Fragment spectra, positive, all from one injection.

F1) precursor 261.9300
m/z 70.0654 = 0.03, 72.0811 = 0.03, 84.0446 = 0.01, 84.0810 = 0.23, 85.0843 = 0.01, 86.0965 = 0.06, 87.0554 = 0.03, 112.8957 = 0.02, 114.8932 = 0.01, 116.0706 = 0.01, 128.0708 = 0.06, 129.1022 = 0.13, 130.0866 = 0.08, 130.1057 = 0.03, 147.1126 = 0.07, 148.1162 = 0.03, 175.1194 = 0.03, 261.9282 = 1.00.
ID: No confident formula. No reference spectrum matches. RT 14 s.

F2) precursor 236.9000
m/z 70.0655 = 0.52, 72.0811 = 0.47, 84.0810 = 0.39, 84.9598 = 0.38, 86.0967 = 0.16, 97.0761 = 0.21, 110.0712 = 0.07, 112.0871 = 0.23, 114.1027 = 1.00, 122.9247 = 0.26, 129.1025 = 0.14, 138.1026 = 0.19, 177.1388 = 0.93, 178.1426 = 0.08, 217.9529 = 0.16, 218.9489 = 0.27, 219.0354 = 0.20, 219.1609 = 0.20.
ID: No confident formula. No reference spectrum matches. RT 15 s.

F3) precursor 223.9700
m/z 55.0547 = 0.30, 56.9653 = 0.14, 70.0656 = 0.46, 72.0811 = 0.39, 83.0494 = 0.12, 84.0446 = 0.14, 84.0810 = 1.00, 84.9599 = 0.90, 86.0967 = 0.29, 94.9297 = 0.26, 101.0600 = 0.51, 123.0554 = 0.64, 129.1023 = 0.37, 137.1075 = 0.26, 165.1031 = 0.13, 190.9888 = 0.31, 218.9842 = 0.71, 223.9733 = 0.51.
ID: No confident formula. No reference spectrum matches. RT 17 s.

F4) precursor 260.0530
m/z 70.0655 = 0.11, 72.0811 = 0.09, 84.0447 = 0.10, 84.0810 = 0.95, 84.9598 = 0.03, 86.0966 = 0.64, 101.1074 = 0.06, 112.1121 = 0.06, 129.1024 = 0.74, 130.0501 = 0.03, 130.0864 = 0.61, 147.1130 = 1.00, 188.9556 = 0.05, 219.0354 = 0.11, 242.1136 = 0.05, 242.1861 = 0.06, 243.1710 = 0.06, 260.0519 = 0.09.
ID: Tentative composition C11H11NNaO5+. This ion alone may not settle the call. Much of the strong signal is not assigned to this ion. RT 18 s.

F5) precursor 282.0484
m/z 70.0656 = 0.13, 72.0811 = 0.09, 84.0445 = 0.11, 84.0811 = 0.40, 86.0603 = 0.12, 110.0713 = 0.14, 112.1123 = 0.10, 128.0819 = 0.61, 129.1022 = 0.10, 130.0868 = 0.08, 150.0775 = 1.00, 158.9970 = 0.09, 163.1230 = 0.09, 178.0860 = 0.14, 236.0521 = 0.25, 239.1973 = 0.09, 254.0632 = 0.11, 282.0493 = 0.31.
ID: By mass alone: 150.0775 C6H8N5+, 130.0868 C6H12NO2+, 129.1022 C6H13N2O+, 128.0819 C5H10N3O+, 110.0713 C5H8N3+, 86.0603 C4H8NO+, 84.0445 C4H6NO+, 72.0811 C4H10N+, 70.0656 C4H8N+. No confident formula. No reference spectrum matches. RT 18 s.

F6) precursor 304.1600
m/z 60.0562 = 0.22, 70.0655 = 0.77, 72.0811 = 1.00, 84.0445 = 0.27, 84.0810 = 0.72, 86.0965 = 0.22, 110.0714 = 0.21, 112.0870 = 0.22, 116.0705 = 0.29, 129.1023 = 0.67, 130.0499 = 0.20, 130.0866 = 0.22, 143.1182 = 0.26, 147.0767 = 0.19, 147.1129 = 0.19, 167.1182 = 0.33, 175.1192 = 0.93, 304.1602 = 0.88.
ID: Tentative formulas, best first: C11H22N5O5+ (score 0.82, explains 100%). Top candidate: [M+H]+ of C11H21N5O5. If C11H22N5O5+: main product ions: 175.1192 C6H15N4O2+, 167.1182 C9H15N2O+, 147.1129 C6H15N2O2+, 147.0767 C5H11N2O3+, 143.1182 C7H15N2O+, 130.0866 C6H12NO2+, 130.0499 C5H8NO3+, 129.1023 C6H13N2O+, 116.0705 C5H10NO2+, 112.0870 C5H10N3+, 110.0714 C5H8N3+, 86.0965 C5H12N+, 84.0810 C5H10N+, 84.0445 C4H6NO+, 72.0811 C4H10N+, 70.0655 C4H8N+. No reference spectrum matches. RT 19 s.

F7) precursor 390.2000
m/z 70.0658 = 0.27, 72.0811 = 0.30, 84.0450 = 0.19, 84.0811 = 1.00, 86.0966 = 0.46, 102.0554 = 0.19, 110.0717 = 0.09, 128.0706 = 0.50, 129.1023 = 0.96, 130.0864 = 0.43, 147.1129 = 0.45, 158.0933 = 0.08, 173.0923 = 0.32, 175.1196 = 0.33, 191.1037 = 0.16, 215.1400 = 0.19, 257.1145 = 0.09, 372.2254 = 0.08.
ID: By mass alone: 173.0923 C7H13N2O3+, 147.1129 C6H15N2O2+, 130.0864 C6H12NO2+, 129.1023 C6H13N2O+, 128.0706 C6H10NO2+, 102.0554 C4H8NO2+, 86.0966 C5H12N+, 84.0811 C5H10N+, 84.0450 C4H6NO+, 72.0811 C4H10N+, 70.0658 C4H8N+. Often a marker: 86.0966 (leucine or isoleucine immonium), 84.0811 (lysine or pipecolate immonium), 84.0450 (glutamate or glutamine fragment); isomers are possible. No confident formula. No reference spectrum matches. RT 19 s.

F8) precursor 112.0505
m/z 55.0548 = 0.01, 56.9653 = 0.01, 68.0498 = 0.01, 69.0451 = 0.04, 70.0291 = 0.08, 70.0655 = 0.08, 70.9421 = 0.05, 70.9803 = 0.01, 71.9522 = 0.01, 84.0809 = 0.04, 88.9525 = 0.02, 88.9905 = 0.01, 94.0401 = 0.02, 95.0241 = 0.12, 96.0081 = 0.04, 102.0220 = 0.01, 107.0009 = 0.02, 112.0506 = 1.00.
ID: The ion is C4H6N3O+. This scan alone may not settle the call. RT 21 s.

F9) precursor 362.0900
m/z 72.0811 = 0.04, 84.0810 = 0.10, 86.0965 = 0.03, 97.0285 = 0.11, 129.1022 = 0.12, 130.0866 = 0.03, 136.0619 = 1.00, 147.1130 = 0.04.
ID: By mass alone: 136.0619 C5H6N5+, 129.1022 C6H13N2O+, 97.0285 C5H5O2+, 84.0810 C5H10N+. Often a marker: 136.0619 (protonated adenine); isomers are possible. No confident formula. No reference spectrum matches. RT 21 s.

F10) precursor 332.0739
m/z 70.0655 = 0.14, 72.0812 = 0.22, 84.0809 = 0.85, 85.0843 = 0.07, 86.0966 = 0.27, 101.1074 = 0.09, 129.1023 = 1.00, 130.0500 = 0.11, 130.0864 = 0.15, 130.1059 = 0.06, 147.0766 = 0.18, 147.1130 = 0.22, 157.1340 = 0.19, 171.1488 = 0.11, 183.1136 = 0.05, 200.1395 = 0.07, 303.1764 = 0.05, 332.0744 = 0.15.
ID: By mass alone: 147.0766 C5H11N2O3+, 130.0864 C6H12NO2+, 130.0500 C5H8NO3+, 129.1023 C6H13N2O+, 101.1074 C5H13N2+, 86.0966 C5H12N+, 84.0809 C5H10N+, 72.0812 C4H10N+, 70.0655 C4H8N+. Often a marker: 86.0966 (leucine or isoleucine immonium), 84.0809 (lysine or pipecolate immonium); isomers are possible. No confident formula. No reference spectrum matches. RT 22 s.

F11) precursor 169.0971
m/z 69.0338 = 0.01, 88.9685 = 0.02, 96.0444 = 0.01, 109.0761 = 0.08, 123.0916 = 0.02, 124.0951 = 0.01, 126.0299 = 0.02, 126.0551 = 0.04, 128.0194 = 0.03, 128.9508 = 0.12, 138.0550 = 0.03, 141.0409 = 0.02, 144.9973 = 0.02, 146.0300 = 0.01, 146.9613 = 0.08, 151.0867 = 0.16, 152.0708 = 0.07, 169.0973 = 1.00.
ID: Tentative composition C8H13N2O2+. RT 25 s.
Assigned peaks: 69.0338 C4H5O+ loss of C4H8N2O; 96.0444 C5H6NO+ loss of C3H7NO; 109.0761 C6H9N2+ loss of C2H4O2; 123.0916 C7H11N2+ loss of CH2O2; 126.0551 C6H8NO2+ loss of C2H5N; 138.0550 C7H8NO2+ loss of CH5N; 151.0867 C8H11N2O+ loss of H2O; 152.0708 C8H10NO2+ loss of NH3; 169.0973 C8H13N2O2+ (precursor)

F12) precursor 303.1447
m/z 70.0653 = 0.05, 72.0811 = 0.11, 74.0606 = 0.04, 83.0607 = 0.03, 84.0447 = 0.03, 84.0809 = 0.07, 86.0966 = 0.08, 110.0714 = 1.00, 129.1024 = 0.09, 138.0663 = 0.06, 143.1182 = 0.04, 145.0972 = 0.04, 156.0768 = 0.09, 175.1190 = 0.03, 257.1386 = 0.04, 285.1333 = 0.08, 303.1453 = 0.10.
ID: Tentatively Histidinyl-Phenylalanine, NC(Cc1cnc[nH]1)C(=O)NC(Cc1ccccc1)C(=O)O or a related isomer (C15H18N4O3, [M+H]+). Class: Carboxylic acids and derivatives. RT 25 s.
Assigned peaks: 70.0653 C4H8N+; 72.0811 C4H10N+; 74.0606 C3H8NO+; 84.0809 C5H10N+; 86.0966 C5H12N+; 110.0714 C5H8N3+ loss of C10H11NO3; 129.1024 C6H13N2O+ loss of C9H6N2O2; 138.0663 C6H8N3O+ loss of C9H11NO2; 143.1182 C7H15N2O+ loss of C8H4N2O2; 156.0768 C6H10N3O2+ loss of C9H9NO; 303.1453 C15H19N4O3+ (precursor)
Candidates for C15H18N4O3 [M+H]+, with the chance of each: Histidinyl-Phenylalanine, NC(Cc1cnc[nH]1)C(=O)NC(Cc1ccccc1)C(=O)O: 34%; Phe-his, NC(Cc1ccccc1)C(=O)NC(Cc1cnc[nH]1)C(=O)O: 5%; other: 61%

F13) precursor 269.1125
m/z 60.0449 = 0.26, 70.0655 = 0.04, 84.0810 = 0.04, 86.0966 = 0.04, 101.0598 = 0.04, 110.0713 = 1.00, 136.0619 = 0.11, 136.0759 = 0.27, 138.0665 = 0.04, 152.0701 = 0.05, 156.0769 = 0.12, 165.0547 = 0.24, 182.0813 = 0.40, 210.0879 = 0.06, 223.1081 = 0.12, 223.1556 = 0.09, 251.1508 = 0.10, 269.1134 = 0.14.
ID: Tentatively Ser-Tyr, NC(CO)C(=O)NC(Cc1ccc(O)cc1)C(=O)O or a related isomer (C12H16N2O5, [M+H]+). Class: Carboxylic acids and derivatives. RT 25 s.
Assigned peaks: 60.0449 C2H6NO+; 84.0810 C5H10N+ loss of C7H7NO5; 86.0966 C5H12N+ loss of C7H5NO5; 136.0759 C8H10NO+ loss of C4H7NO4; 152.0701 C8H10NO2+ loss of C4H7NO3; 165.0547 C9H9O3+ loss of C3H8N2O2; 182.0813 C9H12NO3+ loss of C3H5NO2; 223.1081 C11H15N2O3+ loss of CH2O2; 269.1134 C12H17N2O5+ (precursor)
Candidates for C12H16N2O5 [M+H]+, with the chance of each: Ser-Tyr, NC(CO)C(=O)NC(Cc1ccc(O)cc1)C(=O)O: 54%; other: 46%

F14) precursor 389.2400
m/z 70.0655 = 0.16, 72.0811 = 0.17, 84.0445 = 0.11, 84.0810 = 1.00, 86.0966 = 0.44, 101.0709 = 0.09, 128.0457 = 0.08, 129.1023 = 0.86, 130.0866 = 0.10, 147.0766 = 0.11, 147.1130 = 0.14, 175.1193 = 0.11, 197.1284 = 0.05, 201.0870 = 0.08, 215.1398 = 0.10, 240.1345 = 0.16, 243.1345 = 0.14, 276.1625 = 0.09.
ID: Ion C17H33N4O6+, likely [M+H]+ of C17H32N4O6; structure open. RT 25 s.
Assigned peaks: 70.0655 C4H8N+; 72.0811 C4H10N+; 84.0445 C4H6NO+; 84.0810 C5H10N+; 86.0966 C5H12N+; 101.0709 C4H9N2O+; 128.0457 C4H6N3O2+; 129.1023 C6H13N2O+; 130.0866 C6H12NO2+; 147.0766 C5H11N2O3+; 147.1130 C6H15N2O2+; 175.1193 C6H15N4O2+; 197.1284 C10H17N2O2+ loss of C7H16N2O4; 201.0870 C8H13N2O4+ loss of C9H20N2O2; 215.1398 C10H19N2O3+ loss of C7H14N2O3; 240.1345 C11H18N3O3+ loss of C6H15NO3; 243.1345 C11H19N2O4+ loss of C6H14N2O2
Candidates for C17H32N4O6 [M+H]+, with the chance of each: Lys-Glu-Ile, CCC(C)C(NC(=O)C(CCC(=O)O)NC(=O)C(N)CCCCN)C(=O)O: 8%; Lys-Glu-Leu, CC(C)CC(NC(=O)C(CCC(=O)O)NC(=O)C(N)CCCCN)C(=O)O: 8%; other: 84%

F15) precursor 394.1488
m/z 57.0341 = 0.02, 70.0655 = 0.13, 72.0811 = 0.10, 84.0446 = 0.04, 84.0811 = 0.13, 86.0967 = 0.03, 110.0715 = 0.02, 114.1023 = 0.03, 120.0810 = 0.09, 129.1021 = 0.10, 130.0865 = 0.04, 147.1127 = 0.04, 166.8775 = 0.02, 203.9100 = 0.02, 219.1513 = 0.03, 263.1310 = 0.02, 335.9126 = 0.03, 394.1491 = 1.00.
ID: By mass alone: 147.1127 C6H15N2O2+, 130.0865 C6H12NO2+, 129.1021 C6H13N2O+, 120.0810 C8H10N+, 114.1023 C5H12N3+, 110.0715 C5H8N3+, 86.0967 C5H12N+, 84.0811 C5H10N+, 84.0446 C4H6NO+, 72.0811 C4H10N+, 70.0655 C4H8N+, 57.0341 C3H5O+. Often a marker: 120.0810 (phenylalanine immonium), 110.0715 (histidine immonium), 86.0967 (leucine or isoleucine immonium); isomers are possible. No confident formula. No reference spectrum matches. RT 28 s.

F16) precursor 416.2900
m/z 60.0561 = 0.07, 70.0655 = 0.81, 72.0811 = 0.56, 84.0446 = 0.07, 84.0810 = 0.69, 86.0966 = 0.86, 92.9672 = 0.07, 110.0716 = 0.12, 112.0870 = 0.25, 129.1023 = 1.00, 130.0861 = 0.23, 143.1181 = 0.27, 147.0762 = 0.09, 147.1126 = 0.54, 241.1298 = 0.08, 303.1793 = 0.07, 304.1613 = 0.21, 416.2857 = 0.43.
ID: Tentative formulas, best first: C24H38N3O3+ (score 0.78, explains 84%). Top candidate: [M+H]+ of C24H37N3O3. If C24H38N3O3+: main product ions: 147.1126 C6H15N2O2+, 147.0762 C5H11N2O3+, 143.1181 C7H15N2O+, 130.0861 C6H12NO2+, 129.1023 C6H13N2O+, 112.0870 C5H10N3+, 110.0716 C5H8N3+, 86.0966 C5H12N+, 84.0810 C5H10N+, 84.0446 C4H6NO+, 72.0811 C4H10N+, 70.0655 C4H8N+. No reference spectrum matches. RT 30 s.

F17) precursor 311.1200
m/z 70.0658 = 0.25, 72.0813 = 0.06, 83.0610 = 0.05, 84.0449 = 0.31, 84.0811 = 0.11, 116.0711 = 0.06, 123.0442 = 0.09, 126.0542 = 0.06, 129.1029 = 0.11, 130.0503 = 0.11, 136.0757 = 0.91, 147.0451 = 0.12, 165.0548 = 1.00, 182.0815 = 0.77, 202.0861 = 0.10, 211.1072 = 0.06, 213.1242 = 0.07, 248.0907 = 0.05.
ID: By mass alone: 136.0757 C8H10NO+, 130.0503 C5H8NO3+, 129.1029 C6H13N2O+, 123.0442 C7H7O2+, 116.0711 C5H10NO2+, 84.0811 C5H10N+, 84.0449 C4H6NO+, 83.0610 C4H7N2+, 72.0813 C4H10N+, 70.0658 C4H8N+. Often a marker: 136.0757 (tyrosine immonium), 84.0449 (glutamate or glutamine fragment), 70.0658 (proline immonium); isomers are possible. No confident formula. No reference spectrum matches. RT 32 s.

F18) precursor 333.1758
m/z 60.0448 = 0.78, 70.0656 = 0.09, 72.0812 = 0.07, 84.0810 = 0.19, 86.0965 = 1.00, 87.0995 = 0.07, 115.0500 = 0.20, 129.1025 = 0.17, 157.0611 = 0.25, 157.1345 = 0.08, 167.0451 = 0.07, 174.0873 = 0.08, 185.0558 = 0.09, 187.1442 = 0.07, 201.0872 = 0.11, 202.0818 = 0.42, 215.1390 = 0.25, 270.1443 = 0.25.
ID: Tentatively Leu-Asn-Ser, CC(C)CC(N)C(=O)NC(CC(N)=O)C(=O)NC(CO)C(=O)O or a related isomer (C13H24N4O6, [M+H]+). RT 33 s.
Assigned peaks: 60.0448 C2H6NO+; 70.0656 C4H8N+; 72.0812 C4H10N+; 84.0810 C5H10N+; 86.0965 C5H12N+; 115.0500 C4H7N2O2+; 129.1025 C6H13N2O+; 157.0611 C6H9N2O3+ loss of C7H16N2O3; 157.1345 C8H17N2O+ loss of C5H8N2O5; 167.0451 C7H7N2O3+ loss of C6H18N2O3; 174.0873 C6H12N3O3+ loss of C7H13NO3; 185.0558 C7H9N2O4+ loss of C6H16N2O2; 187.1442 C9H19N2O2+ loss of C4H6N2O4; 201.0872 C8H13N2O4+ loss of C5H12N2O2; 202.0818 C7H12N3O4+ loss of C6H13NO2; 215.1390 C10H19N2O3+ loss of C3H6N2O3; 270.1443 C12H20N3O4+ loss of CH5NO2

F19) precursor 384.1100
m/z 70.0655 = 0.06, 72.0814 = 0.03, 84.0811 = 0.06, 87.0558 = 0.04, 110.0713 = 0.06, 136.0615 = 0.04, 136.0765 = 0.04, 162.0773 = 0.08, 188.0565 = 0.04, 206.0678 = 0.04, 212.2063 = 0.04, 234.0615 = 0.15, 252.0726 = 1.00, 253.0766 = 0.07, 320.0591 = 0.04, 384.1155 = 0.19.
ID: By mass alone: 162.0773 C7H8N5+, 110.0713 C5H8N3+, 84.0811 C5H10N+, 70.0655 C4H8N+. No confident formula. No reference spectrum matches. RT 35 s.

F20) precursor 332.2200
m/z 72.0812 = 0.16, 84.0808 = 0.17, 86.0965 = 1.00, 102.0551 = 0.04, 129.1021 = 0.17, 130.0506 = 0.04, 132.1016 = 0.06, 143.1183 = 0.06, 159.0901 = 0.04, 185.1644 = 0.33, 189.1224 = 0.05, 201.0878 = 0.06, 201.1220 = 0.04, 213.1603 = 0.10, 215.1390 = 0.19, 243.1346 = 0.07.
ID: By mass alone: 143.1183 C7H15N2O+, 129.1021 C6H13N2O+, 86.0965 C5H12N+, 84.0808 C5H10N+, 72.0812 C4H10N+. Often a marker: 86.0965 (leucine or isoleucine immonium), 84.0808 (lysine or pipecolate immonium); isomers are possible. No confident formula. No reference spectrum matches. RT 40 s.

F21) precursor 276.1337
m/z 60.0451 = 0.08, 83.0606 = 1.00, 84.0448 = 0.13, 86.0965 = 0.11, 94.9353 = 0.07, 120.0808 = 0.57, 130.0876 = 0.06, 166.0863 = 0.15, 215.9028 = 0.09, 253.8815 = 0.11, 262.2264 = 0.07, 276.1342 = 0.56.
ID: Tentatively Gln-Phe, NC(=O)CCC(N)C(=O)NC(Cc1ccccc1)C(=O)O or a related isomer (C14H19N3O4, [M+H-H2O]+). Class: Carboxylic acids and derivatives. RT 50 s.
Assigned peaks: 60.0451 C2H6NO+; 83.0606 C4H7N2+ loss of C10H11NO3; 84.0448 C4H6NO+ loss of C10H12N2O2; 86.0965 C5H12N+ loss of C9H6N2O3; 120.0808 C8H10N+ loss of C6H8N2O3; 166.0863 C9H12NO2+ loss of C5H6N2O; 276.1342 C14H18N3O3+ (precursor)
Candidates, with the chance of each: Gln-Phe, NC(=O)CCC(N)C(=O)NC(Cc1ccccc1)C(=O)O as [M+H-H2O]+: 53%; N#CCCC(N)C(=O)NC(Cc1ccccc1)C(=O)O as [M+H]+ (in silico): 6%; other: 41%

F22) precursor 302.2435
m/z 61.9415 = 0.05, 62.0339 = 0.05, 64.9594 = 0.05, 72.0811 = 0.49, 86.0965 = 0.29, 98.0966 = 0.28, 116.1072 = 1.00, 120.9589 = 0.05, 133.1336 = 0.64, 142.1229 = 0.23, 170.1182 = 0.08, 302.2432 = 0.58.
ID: Ion C15H32N3O3+, likely [M+H]+ of C15H31N3O3; structure open. Class: Carboxylic acids and derivatives. RT 74 s.
Assigned peaks: 72.0811 C4H10N+; 86.0965 C5H12N+; 98.0966 C6H12N+; 116.1072 C6H14NO+ loss of C9H18N2O2; 133.1336 C6H17N2O+ loss of C9H15NO2; 142.1229 C8H16NO+ loss of C7H16N2O2; 170.1182 C9H16NO2+ loss of C6H16N2O; 302.2432 C15H32N3O3+ (precursor)

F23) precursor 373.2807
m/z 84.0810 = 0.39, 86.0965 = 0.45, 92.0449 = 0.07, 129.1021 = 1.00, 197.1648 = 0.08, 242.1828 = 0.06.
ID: Tentatively Leu-Lys-Leu, CC(C)CC(N)C(=O)NC(CCCCN)C(=O)NC(CC(C)C)C(=O)O or a related isomer (C18H36N4O4, [M+H]+). Class: Polypeptides. RT 89 s.
Assigned peaks: 84.0810 C5H10N+; 86.0965 C5H12N+; 129.1021 C6H13N2O+; 197.1648 C11H21N2O+ loss of C7H16N2O3

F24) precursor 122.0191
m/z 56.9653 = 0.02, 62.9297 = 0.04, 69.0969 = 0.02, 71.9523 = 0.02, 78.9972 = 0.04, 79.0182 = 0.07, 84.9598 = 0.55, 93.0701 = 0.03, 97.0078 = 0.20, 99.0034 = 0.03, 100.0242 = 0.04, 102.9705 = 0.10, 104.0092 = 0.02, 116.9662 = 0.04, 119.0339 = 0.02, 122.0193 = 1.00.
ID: No confident formula. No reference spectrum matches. RT 90 s.

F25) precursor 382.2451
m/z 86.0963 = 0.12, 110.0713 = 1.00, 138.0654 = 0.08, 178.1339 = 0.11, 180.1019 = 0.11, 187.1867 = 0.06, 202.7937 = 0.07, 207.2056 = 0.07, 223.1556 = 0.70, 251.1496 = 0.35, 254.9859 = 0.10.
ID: Tentatively CCC(C)C(NC(=O)C(NC(=O)C(N)Cc1cnc[nH]1)C(C)CC)C(=O)O or a related isomer (C18H31N5O4, [M+H]+). Class: Polypeptides. RT 110 s.
Assigned peaks: 86.0963 C5H12N+; 110.0713 C5H8N3+; 138.0654 C6H8N3O+; 178.1339 C10H16N3+; 180.1019 C10H14NO2+; 223.1556 C11H19N4O+ loss of C7H13NO3; 251.1496 C12H19N4O2+ loss of C6H13NO2
Candidates for C18H31N5O4 [M+H]+, with the chance of each: CC(C)CC(NC(=O)C(CC(C)C)NC(=O)C(N)Cc1cnc[nH]1)C(=O)O: 16%; CCC(C)C(NC(=O)C(CC(C)C)NC(=O)C(N)Cc1cnc[nH]1)C(=O)O: 8%; CCC(C)C(NC(=O)C(NC(=O)C(N)Cc1cnc[nH]1)C(C)CC)C(=O)O: 8%; CCC(C)C(NC(=O)C(N)Cc1cnc[nH]1)C(=O)NC(CC(C)C)C(=O)O: 6%; other: 62%

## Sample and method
Sample origin: Rattus norvegicus
MS platform: Q Exactive
Preparation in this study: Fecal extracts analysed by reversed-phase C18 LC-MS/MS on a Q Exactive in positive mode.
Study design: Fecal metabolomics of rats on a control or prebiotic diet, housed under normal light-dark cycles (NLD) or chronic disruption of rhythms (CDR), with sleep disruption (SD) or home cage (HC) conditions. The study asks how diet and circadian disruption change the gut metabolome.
Treatment: control diet
Material: feces
Setting: normal light-dark cycle
Study: ONR Primary - Rat - fecal
Repository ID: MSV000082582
